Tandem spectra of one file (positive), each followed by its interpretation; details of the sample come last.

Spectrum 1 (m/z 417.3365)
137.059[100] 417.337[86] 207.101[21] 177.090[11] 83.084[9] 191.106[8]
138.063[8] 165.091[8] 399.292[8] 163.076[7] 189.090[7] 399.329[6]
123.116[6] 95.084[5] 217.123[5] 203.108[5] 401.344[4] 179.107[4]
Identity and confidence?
Tentative formulas, best first: C27H45O3+, score 0.90. Under C27H45O3+: main product ions: 191.106 C12H15O2+, 189.090 C12H13O2+, 177.090 C11H13O2+, 137.059 C8H9O2+, 123.116 C9H15+, 83.084 C6H11+. Elutes at 324 s.

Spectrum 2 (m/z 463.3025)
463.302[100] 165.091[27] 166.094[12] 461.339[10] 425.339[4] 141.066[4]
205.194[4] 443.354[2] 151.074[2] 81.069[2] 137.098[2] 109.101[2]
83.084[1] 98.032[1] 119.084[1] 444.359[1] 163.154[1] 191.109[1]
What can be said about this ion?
Small ions: 163.154 C6H19N4O+, 119.084 C9H11+, 109.101 C8H13+, 81.069 C6H9+. Elutes at 321 s.

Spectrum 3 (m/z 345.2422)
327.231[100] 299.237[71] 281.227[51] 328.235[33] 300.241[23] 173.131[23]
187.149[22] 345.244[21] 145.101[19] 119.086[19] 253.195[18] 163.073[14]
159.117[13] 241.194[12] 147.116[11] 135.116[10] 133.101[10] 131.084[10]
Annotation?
Losses from the precursor: H2O to 327.231. Small ions: 173.131 C13H17+, 147.116 C11H15+, 145.101 C11H13+, 135.116 C10H15+, 133.101 C10H13+, 131.084 C10H11+. Elutes at 295 s.

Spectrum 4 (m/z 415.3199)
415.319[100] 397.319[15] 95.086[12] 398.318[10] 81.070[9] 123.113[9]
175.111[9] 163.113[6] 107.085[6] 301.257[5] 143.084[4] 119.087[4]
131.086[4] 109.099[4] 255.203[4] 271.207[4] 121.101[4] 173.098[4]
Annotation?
Ion formula probably C27H43O3+. Elutes at 288 s.

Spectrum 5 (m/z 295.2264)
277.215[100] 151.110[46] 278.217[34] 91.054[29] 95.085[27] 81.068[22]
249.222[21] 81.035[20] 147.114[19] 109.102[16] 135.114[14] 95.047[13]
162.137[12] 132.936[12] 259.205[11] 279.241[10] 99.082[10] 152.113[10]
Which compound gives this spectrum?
The ion is C18H31O3+. Elutes at 298 s.

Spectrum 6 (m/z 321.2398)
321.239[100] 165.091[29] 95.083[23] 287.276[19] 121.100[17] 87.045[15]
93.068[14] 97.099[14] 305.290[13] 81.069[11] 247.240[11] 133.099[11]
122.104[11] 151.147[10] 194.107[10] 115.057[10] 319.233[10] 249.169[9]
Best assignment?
The ion is C18H34NaO3+. This ion alone may not settle the call. Elutes at 335 s.

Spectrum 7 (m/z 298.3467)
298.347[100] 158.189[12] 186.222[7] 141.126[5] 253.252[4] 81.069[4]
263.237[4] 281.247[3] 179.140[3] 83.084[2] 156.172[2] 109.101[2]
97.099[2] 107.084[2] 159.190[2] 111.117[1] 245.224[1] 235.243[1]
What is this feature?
Small ions: 81.069 C6H9+. Elutes at 336 s.

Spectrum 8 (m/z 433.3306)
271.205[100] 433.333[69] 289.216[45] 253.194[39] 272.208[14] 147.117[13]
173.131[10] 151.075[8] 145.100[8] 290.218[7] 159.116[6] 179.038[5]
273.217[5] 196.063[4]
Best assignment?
Small ions: 173.131 C13H17+, 159.116 C12H15+, 145.100 C11H13+. Elutes at 312 s.

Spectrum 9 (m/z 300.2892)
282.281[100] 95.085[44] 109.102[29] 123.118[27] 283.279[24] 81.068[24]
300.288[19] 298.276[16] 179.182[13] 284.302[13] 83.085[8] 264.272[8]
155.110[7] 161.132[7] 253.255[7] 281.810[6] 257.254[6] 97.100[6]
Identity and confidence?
The ion is C18H38NO2+. Elutes at 299 s.

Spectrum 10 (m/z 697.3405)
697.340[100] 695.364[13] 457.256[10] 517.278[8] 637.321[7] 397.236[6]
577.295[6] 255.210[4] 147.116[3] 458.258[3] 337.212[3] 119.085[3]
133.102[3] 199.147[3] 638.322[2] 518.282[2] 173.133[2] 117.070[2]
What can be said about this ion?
Small ions: 147.116 C11H15+, 119.085 C9H11+. Elutes at 291 s.

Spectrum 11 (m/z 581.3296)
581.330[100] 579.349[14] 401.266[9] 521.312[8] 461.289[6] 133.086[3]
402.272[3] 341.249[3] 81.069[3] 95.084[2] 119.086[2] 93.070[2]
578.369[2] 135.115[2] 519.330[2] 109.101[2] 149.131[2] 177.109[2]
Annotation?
Losses from the precursor: C6H12O6 to 401.266. Small ions: 149.131 C11H17+, 109.101 C8H13+, 95.084 C7H11+, 93.070 C7H9+, 81.069 C6H9+. Elutes at 335 s.

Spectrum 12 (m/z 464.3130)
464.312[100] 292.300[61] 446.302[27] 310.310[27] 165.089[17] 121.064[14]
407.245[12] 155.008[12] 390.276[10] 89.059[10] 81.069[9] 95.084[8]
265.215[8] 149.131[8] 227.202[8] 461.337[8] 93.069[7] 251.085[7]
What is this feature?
The ion is C23H47NO6P+. Elutes at 306 s.

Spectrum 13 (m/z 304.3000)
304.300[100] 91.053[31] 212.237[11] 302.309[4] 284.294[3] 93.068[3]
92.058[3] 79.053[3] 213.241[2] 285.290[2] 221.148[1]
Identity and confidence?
Tentative formulas, best first: C21H38N+, score 0.73. Under C21H38N+: assigned ions: 212.237 C14H30N+, 93.068 C7H9+, 91.053 C7H7+, 79.053 C6H7+. Elutes at 307 s.

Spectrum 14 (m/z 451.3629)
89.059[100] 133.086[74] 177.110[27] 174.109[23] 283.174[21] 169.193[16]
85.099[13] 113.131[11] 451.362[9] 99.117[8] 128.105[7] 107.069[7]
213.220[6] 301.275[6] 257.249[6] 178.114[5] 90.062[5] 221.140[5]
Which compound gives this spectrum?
Tentatively Hexaethylene glycol monododecyl ether, CCCCCCCCCCCCOCCOCCOCCOCCOCCOCCO or a related isomer (C24H50O7, [M+H]+). Likely class: Organooxygen compounds. Estimated probability 0.55. Elutes at 331 s.
Annotated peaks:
99.117 C7H15+
107.069 C4H11O3+
113.131 C8H17+
169.193 C12H25+
213.220 C14H29O+
283.174 C12H27O7+ (loss of C12H24)
451.362 precursor
Ranked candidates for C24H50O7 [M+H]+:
Hexaethylene glycol monododecyl ether, CCCCCCCCCCCCOCCOCCOCCOCCOCCOCCO 0.55
not listed 0.45

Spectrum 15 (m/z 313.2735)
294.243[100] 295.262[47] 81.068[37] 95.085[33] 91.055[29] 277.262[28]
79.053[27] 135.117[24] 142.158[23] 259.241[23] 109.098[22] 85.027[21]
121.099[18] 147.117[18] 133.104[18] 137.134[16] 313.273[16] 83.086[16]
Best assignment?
The ion is C19H37O3+. Elutes at 303 s.

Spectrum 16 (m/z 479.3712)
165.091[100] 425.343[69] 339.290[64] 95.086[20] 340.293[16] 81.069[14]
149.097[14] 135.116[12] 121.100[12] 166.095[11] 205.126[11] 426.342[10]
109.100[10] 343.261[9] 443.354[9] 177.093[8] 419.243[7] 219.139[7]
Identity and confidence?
Ion formula probably C29H51O5+. A better scan would help confirm this. Elutes at 289 s.

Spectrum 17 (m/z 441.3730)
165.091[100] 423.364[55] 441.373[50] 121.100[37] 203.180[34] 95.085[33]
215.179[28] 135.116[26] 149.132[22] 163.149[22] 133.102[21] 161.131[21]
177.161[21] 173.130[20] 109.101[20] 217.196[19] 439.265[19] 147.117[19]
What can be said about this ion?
The ion is C30H49O2+. A better scan would help confirm this. Elutes at 336 s.

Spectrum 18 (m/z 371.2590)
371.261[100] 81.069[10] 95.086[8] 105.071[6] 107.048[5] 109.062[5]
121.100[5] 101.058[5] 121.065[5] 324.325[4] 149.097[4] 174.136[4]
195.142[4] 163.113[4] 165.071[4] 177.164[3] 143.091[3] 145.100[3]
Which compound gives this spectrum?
Small ions: 145.100 C11H13+, 81.069 C6H9+. Elutes at 307 s.

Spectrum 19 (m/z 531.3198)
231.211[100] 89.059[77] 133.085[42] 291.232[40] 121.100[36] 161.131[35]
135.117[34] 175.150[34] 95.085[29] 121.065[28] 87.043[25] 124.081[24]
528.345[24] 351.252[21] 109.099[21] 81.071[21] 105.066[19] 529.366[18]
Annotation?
Small ions: 161.131 C12H17+, 121.100 C9H13+, 95.085 C7H11+, 89.059 C4H9O2+, 87.043 C4H7O2+. Possible markers: 89.059 (polyethylene glycol unit). Elutes at 304 s.

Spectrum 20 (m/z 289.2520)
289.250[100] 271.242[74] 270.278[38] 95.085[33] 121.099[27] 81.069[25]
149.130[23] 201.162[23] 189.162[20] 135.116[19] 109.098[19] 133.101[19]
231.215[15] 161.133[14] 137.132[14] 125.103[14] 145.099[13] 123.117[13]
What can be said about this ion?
The ion is C20H33O+. Elutes at 289 s.

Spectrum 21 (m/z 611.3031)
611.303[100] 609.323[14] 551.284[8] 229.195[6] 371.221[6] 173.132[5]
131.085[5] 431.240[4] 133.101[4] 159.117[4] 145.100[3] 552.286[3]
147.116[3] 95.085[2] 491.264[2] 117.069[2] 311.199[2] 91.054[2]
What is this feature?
Ion formula probably C29H48NaO12+. A better scan would help confirm this. Estimated probability 0.78. Elutes at 286 s.
Annotated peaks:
91.054 C7H7+
95.085 C7H11+
117.069 C9H9+
131.085 C10H11+
133.101 C10H13+
145.100 C11H13+
147.116 C11H15+
173.132 C13H17+
311.199 C21H27O2+
551.284 C29H43O10+ (loss of H5NaO2)
611.303 precursor

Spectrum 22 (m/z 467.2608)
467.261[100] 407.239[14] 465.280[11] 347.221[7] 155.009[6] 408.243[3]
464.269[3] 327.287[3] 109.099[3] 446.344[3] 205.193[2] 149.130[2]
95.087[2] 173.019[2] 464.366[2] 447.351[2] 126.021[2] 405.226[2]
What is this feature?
The ion is C23H40NaO8+. A better scan would help confirm this. Elutes at 295 s.

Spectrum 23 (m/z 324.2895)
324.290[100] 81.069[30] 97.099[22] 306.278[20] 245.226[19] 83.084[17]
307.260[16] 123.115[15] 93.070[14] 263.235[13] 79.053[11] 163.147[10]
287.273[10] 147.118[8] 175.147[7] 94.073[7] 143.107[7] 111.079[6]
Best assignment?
Tentatively the lipid NAE 18:2 (C20H37NO2, [M+H]+). Elutes at 326 s.

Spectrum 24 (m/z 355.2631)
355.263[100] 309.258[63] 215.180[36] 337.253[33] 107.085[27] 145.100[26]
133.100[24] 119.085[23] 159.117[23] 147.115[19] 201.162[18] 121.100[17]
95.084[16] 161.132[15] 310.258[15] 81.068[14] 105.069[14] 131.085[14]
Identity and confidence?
The ion is C24H35O2+. A better scan would help confirm this. Elutes at 329 s.

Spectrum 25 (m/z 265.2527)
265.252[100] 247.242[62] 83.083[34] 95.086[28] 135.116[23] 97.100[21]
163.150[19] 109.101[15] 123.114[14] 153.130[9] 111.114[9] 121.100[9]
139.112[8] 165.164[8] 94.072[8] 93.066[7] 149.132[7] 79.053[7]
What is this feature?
The ion is C18H33O+. A better scan would help confirm this. Elutes at 322 s.

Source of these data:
Organism: Homo sapiens
Instrument: maXis
Material: feces (swab extract)
Extract: 90% ethanol
Study: AMG 500 09202016
Tags: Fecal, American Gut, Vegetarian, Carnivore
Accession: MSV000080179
